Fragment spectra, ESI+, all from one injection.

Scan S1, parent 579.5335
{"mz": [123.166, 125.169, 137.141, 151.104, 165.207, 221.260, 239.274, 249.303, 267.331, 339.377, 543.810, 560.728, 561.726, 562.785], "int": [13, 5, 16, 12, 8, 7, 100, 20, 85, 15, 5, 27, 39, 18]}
The ion is C37H71O4+. A better scan would help confirm this. Observed at 63.8 min.

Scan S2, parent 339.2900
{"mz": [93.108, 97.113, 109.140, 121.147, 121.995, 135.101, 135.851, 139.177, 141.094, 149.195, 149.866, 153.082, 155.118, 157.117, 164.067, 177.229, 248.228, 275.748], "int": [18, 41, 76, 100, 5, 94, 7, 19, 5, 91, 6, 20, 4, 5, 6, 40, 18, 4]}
The ion is C21H39O3+. A better scan would help confirm this. Some main peaks are unassigned, so the spectrum may be mixed. Observed at 63.8 min.

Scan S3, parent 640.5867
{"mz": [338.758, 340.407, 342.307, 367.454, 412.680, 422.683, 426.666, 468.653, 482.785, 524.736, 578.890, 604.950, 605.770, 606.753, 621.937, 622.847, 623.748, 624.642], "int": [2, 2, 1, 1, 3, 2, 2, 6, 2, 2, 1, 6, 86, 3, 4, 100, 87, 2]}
Best ion formula, uncertain: C39H78NO5+. Some main peaks are unassigned, so the spectrum may be mixed. Observed at 64.1 min.

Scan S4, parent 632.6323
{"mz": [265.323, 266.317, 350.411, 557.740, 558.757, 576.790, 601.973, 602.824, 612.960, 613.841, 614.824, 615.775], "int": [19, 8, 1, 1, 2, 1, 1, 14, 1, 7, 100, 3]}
The ion is C42H82NO2+. A better scan would help confirm this. Some main peaks are unassigned, so the spectrum may be mixed. Observed at 64.1 min.

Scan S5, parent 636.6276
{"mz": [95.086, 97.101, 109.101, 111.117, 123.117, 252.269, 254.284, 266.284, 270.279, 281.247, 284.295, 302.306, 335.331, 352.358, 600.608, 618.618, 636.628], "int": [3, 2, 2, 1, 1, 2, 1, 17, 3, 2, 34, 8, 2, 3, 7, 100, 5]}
Precursor loses H2O to 618.618. A weak lead: Cer 41:1;O2, C41H81NO3, [M+H]+. Confidence 0.55. Observed at 64.0 min.

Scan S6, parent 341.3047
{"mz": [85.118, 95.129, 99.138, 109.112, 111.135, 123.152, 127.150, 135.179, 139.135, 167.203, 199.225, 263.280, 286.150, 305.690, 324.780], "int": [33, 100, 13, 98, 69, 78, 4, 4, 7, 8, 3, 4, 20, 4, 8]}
Best ion formula, uncertain: C21H41O3+. A better scan would help confirm this. Some main peaks are unassigned, so the spectrum may be mixed. Observed at 63.8 min.

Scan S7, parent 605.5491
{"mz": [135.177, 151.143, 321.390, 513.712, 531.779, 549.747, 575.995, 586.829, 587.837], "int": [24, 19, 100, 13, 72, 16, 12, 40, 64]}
Best ion formula, uncertain: C39H73O4+. Observed at 64.1 min.

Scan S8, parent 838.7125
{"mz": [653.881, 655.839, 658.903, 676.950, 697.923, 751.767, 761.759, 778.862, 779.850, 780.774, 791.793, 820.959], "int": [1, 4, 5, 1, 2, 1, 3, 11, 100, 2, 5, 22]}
Best ion formula, uncertain: C50H96NO8+. This ion alone may not settle the call. Some main peaks are unassigned, so the spectrum may be mixed. Observed at 63.8 min.

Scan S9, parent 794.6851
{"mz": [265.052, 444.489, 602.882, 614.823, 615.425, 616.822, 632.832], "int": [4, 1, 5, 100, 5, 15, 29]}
The ion is C48H92NO7+. A better scan would help confirm this. Some main peaks are unassigned, so the spectrum may be mixed. Observed at 64.0 min.

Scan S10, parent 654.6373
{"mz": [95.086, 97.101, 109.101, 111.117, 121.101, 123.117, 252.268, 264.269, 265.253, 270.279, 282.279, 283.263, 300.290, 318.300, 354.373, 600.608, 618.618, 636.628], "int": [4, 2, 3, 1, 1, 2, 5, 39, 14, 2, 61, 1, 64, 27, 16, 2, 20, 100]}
Precursor loses H2O to 636.628, 2 H2O to 618.618. Likely the lipid Cer 41:0;O3 (C41H83NO4, [M+H]+). Confidence 0.78. Observed at 64.1 min.

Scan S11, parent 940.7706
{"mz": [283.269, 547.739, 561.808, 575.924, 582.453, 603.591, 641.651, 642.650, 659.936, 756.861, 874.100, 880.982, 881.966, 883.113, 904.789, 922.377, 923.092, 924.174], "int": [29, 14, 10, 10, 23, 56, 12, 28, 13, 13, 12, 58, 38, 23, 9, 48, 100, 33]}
Best ion formula, uncertain: C55H107NO8P+. A better scan would help confirm this. Some main peaks are unassigned, so the spectrum may be mixed. Observed at 64.0 min.

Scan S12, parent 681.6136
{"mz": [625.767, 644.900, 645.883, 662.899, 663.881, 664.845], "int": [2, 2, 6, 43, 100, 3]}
The ion is C41H81N2O5+. This ion alone may not settle the call. Some main peaks are unassigned, so the spectrum may be mixed. Observed at 64.0 min.

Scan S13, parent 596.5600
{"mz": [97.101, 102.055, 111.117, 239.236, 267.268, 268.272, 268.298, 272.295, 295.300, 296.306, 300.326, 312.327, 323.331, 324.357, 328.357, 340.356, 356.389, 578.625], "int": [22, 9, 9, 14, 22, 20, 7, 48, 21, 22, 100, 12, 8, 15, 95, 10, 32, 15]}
Best ion formula, uncertain: C37H74NO4+. Confidence 0.83. Observed at 63.9 min.

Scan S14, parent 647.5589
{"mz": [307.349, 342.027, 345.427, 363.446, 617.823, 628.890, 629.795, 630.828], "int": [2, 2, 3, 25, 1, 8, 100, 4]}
Likely inorganic or metal-containing ion. Confidence 0.80. Observed at 63.8 min.

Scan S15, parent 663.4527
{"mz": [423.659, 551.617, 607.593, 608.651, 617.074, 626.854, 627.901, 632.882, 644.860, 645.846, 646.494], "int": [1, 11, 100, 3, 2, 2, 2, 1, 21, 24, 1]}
Best ion formula, uncertain: C42H64O4P+. A better scan would help confirm this. Observed at 64.1 min.

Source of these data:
Species: Homo sapiens
Acquired on: LTQ Orbitrap Velos
Time: 0 h
Method: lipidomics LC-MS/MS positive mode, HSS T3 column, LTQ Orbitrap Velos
Material: primary human airway epithelial cells
Treatment: icMERS-CoV infection
Study: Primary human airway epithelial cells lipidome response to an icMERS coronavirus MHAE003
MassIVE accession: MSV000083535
